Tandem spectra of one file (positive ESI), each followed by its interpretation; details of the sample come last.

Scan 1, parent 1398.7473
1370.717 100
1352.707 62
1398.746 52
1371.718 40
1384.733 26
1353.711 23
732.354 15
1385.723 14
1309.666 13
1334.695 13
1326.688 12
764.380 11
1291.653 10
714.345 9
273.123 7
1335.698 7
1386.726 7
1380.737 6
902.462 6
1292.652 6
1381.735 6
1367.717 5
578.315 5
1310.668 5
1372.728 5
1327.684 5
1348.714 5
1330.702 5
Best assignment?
Neutral losses: C2H4 to 1370.717, C2H6O to 1352.707. Eluted at 7.7 min.

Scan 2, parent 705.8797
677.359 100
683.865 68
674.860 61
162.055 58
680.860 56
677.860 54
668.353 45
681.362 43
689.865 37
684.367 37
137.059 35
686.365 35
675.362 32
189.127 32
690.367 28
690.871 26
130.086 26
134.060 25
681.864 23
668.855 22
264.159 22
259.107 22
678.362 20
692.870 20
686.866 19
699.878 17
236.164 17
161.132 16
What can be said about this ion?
Small ions: 161.132 C12H17+. Eluted at 7.7 min.

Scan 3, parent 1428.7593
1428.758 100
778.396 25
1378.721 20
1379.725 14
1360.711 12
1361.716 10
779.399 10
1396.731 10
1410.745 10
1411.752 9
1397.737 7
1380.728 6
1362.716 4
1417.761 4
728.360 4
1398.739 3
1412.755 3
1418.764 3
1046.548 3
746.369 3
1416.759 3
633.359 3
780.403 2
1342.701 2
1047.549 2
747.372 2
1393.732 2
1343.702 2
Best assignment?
Best ion formula, uncertain: C67H106N13O21+. Eluted at 7.7 min.
Assigned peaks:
- 1428.758: precursor
- 1410.745: C67H104N13O20+ loss of H2O
- 1396.731: C66H102N13O20+ loss of CH4O
- 1378.721: C66H100N13O19+ loss of CH6O2

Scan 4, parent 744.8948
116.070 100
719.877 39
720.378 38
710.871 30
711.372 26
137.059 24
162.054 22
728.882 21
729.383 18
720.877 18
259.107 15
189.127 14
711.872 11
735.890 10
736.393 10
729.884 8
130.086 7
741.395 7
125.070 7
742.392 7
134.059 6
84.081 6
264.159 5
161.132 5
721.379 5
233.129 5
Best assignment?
Small ions: 116.070 C5H10NO2+, 84.081 C5H10N+. Eluted at 7.7 min.

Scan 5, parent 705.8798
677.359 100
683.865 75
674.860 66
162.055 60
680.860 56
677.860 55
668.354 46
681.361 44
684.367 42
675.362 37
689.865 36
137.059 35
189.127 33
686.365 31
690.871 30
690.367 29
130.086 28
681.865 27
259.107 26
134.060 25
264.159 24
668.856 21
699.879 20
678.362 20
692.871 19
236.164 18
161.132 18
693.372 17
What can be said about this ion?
Small ions: 161.132 C12H17+. Eluted at 7.7 min.

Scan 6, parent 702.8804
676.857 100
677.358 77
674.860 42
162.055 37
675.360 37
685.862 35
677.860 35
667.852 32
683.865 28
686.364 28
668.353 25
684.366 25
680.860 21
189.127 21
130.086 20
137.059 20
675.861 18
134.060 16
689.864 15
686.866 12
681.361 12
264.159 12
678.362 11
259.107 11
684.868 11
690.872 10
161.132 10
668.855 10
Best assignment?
Small ions: 161.132 C12H17+. Eluted at 7.7 min.

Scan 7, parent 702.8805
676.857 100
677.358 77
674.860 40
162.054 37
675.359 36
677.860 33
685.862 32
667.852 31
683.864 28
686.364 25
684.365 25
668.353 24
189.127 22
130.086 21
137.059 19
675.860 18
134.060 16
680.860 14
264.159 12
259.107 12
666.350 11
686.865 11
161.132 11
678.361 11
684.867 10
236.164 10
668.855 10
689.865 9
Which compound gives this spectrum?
Small ions: 161.132 C12H17+. Eluted at 7.8 min.

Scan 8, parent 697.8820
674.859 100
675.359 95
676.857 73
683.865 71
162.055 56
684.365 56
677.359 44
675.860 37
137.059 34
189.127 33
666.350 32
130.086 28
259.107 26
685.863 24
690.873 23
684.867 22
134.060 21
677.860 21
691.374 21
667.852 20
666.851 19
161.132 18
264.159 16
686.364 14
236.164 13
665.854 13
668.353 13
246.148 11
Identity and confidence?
Neutral losses: CH4O to 665.854. Small ions: 161.132 C12H17+. Eluted at 7.8 min.

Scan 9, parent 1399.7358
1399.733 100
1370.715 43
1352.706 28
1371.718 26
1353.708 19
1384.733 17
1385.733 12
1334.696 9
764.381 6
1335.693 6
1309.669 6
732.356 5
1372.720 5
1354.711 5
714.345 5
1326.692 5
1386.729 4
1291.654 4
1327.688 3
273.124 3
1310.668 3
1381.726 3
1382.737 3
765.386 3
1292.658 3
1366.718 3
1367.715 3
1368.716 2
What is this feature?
Best ion formula, uncertain: C66H103N12O21+. This scan alone may not settle the call. Eluted at 7.8 min.

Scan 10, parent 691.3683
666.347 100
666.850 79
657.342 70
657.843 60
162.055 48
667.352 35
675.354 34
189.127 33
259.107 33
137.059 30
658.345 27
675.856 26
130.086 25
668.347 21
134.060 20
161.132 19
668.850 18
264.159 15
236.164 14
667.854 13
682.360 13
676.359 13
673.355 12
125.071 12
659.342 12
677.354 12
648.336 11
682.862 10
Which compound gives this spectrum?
Neutral losses: H2O to 673.355, CH4O to 659.342. Small ions: 161.132 C12H17+. Eluted at 7.8 min.

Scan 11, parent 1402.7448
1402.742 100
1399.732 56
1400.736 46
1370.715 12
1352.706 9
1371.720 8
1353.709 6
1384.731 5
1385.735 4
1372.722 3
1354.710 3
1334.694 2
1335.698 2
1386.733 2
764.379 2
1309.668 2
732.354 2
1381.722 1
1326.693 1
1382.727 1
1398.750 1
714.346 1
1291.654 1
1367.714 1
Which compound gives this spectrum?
Best ion formula, uncertain: C65H104N13O21+. Eluted at 7.8 min.

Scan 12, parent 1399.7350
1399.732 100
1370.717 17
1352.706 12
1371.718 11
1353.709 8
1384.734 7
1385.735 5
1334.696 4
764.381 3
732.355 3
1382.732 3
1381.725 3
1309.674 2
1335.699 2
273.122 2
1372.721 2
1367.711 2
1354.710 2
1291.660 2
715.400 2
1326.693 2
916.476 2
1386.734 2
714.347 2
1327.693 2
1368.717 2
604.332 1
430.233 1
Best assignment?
Best ion formula, uncertain: C66H103N12O21+. This scan alone may not settle the call. Eluted at 7.8 min.

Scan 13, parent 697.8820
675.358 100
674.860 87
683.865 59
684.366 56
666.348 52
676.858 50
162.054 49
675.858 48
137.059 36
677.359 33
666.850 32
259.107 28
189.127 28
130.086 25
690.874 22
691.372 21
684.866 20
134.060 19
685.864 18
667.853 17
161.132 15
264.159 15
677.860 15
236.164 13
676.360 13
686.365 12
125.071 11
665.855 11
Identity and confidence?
Neutral losses: CH4O to 665.855. Small ions: 161.132 C12H17+. Eluted at 7.8 min.

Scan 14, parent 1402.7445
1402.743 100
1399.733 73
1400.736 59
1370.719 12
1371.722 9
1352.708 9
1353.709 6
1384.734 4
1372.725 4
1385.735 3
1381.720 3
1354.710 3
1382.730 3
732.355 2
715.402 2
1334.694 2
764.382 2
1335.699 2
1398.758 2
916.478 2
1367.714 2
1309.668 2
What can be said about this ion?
Best ion formula, uncertain: C65H104N13O21+. Eluted at 7.8 min.

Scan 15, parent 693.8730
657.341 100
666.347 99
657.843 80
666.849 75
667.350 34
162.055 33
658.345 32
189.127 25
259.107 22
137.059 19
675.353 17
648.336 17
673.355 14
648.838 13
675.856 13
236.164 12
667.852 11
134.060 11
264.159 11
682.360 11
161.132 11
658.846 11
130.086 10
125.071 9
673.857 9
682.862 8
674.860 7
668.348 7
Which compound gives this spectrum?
Neutral losses: H2O to 675.856. Small ions: 161.132 C12H17+. Eluted at 7.8 min.

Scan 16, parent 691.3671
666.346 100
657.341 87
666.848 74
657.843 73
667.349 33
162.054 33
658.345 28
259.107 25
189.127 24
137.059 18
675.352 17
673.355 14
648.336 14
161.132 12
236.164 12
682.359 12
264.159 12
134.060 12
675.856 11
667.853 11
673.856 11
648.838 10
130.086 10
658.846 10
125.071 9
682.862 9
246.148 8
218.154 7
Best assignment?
Neutral losses: H2O to 673.355. Small ions: 161.132 C12H17+. Eluted at 7.8 min.

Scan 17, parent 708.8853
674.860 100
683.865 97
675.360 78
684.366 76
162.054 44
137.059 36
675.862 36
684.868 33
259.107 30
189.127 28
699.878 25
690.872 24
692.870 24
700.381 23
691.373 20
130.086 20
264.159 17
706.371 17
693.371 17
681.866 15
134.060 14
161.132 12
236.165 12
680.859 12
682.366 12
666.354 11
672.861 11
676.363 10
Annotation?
Neutral losses: H2O to 690.872, 2 H2O to 672.861. Small ions: 161.132 C12H17+. Eluted at 7.8 min.

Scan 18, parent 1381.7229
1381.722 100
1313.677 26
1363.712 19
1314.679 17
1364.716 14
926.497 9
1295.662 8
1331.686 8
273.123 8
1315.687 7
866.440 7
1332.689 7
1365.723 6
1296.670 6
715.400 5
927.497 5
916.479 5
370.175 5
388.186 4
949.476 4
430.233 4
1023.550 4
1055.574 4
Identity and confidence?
Best ion formula, uncertain: C66H101N12O20+. This ion alone may not settle the call. Eluted at 7.9 min.
Assigned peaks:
- 1381.722: precursor
- 1363.712: C66H99N12O19+ loss of H2O
- 1331.686: C65H95N12O18+ loss of CH6O2

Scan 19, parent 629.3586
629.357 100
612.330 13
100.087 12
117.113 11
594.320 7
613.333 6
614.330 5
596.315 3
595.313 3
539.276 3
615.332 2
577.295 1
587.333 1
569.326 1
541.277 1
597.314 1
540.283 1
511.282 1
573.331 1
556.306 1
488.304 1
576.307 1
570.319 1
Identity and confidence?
Neutral losses: NH3 to 612.330, H2O + NH3 to 594.320. Small ions: 117.113 C4H13N4+. Formula candidates: C38H49N2O6+, score 0.36. Eluted at 7.9 min.

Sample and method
Source: Corallistidae (sponge)
Method: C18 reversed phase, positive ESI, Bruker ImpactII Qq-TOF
Extract: dichloromethane-methanol (1:1)
Setting: Solomon Islands
Material: frozen sponge tissue
Dataset: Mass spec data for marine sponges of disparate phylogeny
